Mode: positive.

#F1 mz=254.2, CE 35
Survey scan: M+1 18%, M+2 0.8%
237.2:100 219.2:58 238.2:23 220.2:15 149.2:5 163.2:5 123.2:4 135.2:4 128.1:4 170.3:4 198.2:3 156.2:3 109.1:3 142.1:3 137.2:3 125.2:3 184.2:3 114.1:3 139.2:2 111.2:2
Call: Best ion formula, uncertain: C16H32NO+. The call may need more than this one scan. Eluted at 799 s.

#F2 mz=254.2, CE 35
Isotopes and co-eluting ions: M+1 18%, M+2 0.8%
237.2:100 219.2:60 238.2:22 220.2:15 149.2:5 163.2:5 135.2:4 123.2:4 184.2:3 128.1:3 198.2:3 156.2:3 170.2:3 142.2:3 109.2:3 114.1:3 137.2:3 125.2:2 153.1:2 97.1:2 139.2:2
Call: Best ion formula, uncertain: C16H32NO+. The call may need more than this one scan. Eluted at 797 s.

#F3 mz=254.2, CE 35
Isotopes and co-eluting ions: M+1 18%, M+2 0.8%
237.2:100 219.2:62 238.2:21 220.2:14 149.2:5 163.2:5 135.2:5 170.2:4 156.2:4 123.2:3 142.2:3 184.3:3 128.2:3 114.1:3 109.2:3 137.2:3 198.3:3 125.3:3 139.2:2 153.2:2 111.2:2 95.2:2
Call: Best ion formula, uncertain: C16H32NO+. The call may need more than this one scan. Eluted at 794 s.

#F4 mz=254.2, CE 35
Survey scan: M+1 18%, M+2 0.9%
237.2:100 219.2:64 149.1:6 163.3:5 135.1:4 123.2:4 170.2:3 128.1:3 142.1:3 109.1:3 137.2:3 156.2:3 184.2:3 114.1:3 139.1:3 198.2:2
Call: Best ion formula, uncertain: C16H32NO+. The call may need more than this one scan. Eluted at 793 s.

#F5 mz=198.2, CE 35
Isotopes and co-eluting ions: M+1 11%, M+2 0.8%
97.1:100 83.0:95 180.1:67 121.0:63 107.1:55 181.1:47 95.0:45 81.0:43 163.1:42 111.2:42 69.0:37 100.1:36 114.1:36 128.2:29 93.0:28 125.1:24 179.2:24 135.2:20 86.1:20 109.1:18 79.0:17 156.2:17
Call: Best ion formula, uncertain: C12H24NO+. The call may need more than this one scan. Eluted at 801 s.

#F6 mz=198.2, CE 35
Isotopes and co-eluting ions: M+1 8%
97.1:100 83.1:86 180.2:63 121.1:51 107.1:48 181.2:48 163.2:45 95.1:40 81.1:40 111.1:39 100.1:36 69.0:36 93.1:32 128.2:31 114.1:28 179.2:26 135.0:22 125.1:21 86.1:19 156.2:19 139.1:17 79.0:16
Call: Best ion formula, uncertain: C12H24NO+. The call may need more than this one scan. Eluted at 791 s.

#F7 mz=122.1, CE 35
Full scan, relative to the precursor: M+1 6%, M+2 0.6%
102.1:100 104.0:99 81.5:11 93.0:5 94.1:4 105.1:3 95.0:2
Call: Best ion formula, uncertain: C8H12N+. The call may need more than this one scan. Eluted at 801 s.

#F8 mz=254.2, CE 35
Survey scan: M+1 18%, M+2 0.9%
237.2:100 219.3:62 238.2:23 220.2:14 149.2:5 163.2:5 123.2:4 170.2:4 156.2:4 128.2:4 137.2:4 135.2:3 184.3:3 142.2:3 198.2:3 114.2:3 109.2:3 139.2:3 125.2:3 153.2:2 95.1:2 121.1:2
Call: Best ion formula, uncertain: C16H32NO+. The call may need more than this one scan. Eluted at 795 s.

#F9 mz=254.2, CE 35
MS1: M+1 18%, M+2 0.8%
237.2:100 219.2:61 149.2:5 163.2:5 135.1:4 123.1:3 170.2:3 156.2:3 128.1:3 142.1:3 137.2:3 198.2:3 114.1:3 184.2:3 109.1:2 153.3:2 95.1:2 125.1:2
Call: Best ion formula, uncertain: C16H32NO+. The call may need more than this one scan. Eluted at 798 s.

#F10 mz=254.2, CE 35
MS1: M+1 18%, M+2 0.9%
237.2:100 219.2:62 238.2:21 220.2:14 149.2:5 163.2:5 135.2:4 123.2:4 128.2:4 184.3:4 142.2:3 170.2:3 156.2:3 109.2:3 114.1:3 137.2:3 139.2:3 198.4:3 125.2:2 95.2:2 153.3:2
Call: Best ion formula, uncertain: C16H32NO+. The call may need more than this one scan. Eluted at 793 s.

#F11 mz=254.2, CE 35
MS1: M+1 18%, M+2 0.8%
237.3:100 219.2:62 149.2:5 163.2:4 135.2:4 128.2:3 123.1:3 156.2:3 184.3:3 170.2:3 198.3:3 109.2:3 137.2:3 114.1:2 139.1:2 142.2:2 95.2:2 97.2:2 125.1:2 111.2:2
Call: Best ion formula, uncertain: C16H32NO+. The call may need more than this one scan. Eluted at 799 s.

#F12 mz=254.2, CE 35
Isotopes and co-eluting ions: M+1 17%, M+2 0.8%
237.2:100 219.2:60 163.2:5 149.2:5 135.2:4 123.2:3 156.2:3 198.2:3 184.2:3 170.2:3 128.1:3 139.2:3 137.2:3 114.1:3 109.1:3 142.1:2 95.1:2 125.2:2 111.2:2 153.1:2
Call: Best ion formula, uncertain: C16H32NO+. The call may need more than this one scan. Eluted at 792 s.

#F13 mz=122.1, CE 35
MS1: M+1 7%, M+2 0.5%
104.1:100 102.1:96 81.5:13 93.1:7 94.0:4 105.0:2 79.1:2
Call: Best ion formula, uncertain: C8H12N+. The call may need more than this one scan. Eluted at 796 s.

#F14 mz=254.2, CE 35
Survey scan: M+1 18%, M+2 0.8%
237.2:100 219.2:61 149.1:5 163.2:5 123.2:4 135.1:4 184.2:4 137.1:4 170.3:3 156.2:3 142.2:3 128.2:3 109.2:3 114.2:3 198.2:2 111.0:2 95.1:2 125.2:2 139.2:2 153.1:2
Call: Best ion formula, uncertain: C16H32NO+. The call may need more than this one scan. Eluted at 794 s.

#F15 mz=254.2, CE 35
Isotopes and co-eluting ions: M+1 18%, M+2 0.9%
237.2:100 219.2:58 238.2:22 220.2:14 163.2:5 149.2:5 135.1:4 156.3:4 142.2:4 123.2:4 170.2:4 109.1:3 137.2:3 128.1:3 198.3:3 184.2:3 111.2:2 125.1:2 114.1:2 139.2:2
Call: Best ion formula, uncertain: C16H32NO+. The call may need more than this one scan. Eluted at 798 s.

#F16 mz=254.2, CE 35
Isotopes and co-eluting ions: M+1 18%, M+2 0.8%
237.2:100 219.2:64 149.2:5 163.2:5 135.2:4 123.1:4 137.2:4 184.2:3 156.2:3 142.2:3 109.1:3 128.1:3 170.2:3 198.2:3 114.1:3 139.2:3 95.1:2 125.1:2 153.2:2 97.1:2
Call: Best ion formula, uncertain: C16H32NO+. The call may need more than this one scan. Eluted at 796 s.

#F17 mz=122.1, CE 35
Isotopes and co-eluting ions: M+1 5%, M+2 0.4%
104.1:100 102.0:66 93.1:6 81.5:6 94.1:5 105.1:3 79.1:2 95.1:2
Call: Best ion formula, uncertain: C8H12N+. The call may need more than this one scan. Eluted at 793 s.

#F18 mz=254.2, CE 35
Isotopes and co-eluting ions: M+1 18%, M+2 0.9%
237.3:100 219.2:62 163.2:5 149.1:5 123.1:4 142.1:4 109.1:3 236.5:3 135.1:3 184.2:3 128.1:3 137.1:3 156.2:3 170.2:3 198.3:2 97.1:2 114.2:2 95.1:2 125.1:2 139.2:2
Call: Best ion formula, uncertain: C16H32NO+. The call may need more than this one scan. Eluted at 797 s.

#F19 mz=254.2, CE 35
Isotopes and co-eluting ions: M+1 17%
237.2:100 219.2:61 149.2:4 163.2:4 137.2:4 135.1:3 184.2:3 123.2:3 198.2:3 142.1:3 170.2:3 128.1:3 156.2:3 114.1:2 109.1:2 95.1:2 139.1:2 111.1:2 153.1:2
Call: Best ion formula, uncertain: C16H32NO+. The call may need more than this one scan. Eluted at 801 s.

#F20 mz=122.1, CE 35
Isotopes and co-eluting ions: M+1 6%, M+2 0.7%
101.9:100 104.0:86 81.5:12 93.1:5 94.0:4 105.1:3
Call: Best ion formula, uncertain: C8H12N+. The call may need more than this one scan. Eluted at 794 s.

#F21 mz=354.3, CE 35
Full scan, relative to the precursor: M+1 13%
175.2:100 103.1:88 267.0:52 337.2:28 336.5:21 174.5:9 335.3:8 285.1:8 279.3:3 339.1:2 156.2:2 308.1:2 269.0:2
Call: Best ion formula, uncertain: C17H40NO6+. The call may need more than this one scan. Eluted at 800 s.

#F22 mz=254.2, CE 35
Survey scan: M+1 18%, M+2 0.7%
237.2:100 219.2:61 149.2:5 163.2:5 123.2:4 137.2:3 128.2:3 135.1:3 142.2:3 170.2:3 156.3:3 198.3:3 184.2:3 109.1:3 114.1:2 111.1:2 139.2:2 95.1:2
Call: Best ion formula, uncertain: C16H32NO+. The call may need more than this one scan. Eluted at 800 s.
